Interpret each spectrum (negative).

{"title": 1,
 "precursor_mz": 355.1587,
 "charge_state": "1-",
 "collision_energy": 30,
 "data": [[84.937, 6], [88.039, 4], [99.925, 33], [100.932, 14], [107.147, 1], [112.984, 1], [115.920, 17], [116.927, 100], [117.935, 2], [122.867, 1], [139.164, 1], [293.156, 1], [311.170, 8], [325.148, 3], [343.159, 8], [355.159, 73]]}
Probably not a sample metabolite as such: iron adduct ion, FeC17H31O4-. Estimated probability 0.54. Retention time: 6.6 min.

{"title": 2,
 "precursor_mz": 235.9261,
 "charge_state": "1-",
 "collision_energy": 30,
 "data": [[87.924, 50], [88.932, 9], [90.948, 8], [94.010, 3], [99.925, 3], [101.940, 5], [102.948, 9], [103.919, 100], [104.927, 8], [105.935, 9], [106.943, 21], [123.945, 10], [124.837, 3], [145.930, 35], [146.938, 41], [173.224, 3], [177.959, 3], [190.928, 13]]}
Reads as inorganic or metal-containing ion. Estimated probability 0.80. Retention time: 6.6 min.

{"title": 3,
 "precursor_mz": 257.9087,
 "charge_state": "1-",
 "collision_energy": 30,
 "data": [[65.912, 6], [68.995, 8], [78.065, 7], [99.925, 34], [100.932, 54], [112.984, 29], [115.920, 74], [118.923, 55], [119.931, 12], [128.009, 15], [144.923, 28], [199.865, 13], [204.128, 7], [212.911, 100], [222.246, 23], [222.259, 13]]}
Reads as inorganic or metal-containing ion. Estimated probability 0.80. Retention time: 6.6 min.

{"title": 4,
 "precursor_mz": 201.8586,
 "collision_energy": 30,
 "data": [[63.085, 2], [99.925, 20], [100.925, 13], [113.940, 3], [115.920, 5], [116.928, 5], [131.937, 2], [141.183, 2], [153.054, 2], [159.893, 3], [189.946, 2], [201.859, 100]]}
Reads as inorganic or metal-containing ion. Estimated probability 0.80. Retention time: 6.6 min.

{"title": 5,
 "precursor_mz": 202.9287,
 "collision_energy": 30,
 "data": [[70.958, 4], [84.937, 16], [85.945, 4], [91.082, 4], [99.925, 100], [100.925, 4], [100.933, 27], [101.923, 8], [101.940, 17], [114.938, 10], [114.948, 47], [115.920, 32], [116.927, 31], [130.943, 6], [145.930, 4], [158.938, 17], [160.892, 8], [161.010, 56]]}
Reads as inorganic or metal-containing ion. Estimated probability 0.80. Retention time: 6.6 min.

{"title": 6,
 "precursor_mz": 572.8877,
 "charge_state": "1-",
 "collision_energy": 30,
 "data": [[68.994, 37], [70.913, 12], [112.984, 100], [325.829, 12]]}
Reads as inorganic or metal-containing ion. Estimated probability 0.65. Retention time: 6.6 min.

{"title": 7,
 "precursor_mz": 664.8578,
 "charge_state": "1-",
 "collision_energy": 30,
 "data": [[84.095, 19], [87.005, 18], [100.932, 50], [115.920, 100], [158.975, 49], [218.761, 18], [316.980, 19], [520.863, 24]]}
Reads as inorganic or metal-containing ion. This scan alone may not settle the call. Estimated probability 0.78. Retention time: 6.6 min.

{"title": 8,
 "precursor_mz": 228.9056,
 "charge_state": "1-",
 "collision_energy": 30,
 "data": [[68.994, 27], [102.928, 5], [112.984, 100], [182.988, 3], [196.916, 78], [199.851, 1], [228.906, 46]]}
Reads as inorganic or metal-containing ion. This scan alone may not settle the call. Estimated probability 0.78. Retention time: 6.6 min.

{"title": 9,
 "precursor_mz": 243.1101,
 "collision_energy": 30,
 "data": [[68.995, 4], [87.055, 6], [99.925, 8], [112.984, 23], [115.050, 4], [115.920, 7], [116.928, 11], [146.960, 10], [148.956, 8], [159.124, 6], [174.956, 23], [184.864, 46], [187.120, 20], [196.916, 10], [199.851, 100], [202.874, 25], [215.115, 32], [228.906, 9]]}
Precursor loses CO to 215.115. The spectrum may be mixed. Retention time: 6.6 min.

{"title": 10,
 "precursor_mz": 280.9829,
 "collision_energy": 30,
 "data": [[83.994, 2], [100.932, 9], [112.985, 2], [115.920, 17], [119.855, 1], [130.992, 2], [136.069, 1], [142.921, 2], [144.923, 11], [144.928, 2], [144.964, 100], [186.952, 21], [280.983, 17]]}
Reads as inorganic or metal-containing ion. Estimated probability 0.80. The spectrum may be mixed. Retention time: 6.6 min.

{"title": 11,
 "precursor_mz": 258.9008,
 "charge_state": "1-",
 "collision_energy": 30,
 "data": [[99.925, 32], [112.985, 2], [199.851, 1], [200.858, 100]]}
Reads as inorganic or metal-containing ion. Estimated probability 0.80. Retention time: 6.6 min.

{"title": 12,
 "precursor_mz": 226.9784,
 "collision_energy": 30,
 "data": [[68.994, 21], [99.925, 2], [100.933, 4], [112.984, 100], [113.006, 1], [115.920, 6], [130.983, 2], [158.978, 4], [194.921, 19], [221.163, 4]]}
Reads as inorganic or metal-containing ion. Estimated probability 0.80. Retention time: 6.6 min.

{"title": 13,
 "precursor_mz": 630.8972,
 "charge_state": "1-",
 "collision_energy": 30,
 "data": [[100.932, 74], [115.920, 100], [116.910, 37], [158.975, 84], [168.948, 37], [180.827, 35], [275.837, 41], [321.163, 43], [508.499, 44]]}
Reads as inorganic or metal-containing ion. Estimated probability 0.65. Retention time: 6.6 min.

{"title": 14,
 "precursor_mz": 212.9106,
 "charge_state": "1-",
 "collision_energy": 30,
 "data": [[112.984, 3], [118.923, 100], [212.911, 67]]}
Reads as inorganic or metal-containing ion. Estimated probability 0.80. Retention time: 6.7 min.

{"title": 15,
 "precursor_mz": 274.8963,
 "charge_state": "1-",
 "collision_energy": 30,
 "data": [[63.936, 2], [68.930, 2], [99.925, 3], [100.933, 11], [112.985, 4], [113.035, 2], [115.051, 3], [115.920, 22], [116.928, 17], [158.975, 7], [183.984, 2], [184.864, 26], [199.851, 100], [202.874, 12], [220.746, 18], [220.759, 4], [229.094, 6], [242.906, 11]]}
Reads as inorganic or metal-containing ion. Estimated probability 0.80. Retention time: 6.7 min.

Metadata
Acquired on: Thermo Q Exactive HF-X Orbitrap
Preparation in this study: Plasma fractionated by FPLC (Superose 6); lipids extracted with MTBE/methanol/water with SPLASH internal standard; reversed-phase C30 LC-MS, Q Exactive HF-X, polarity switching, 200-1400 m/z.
Run type: pooled QC
Method: reversed phase C30, polarity switching
This injection: sample source: Plasma VLDL Fraction; sec fraction: QC Pool; chromatography: Reversed phase; Thermo Accucore C30 (150 x 2.1 mm, 2.6 µm)
Title: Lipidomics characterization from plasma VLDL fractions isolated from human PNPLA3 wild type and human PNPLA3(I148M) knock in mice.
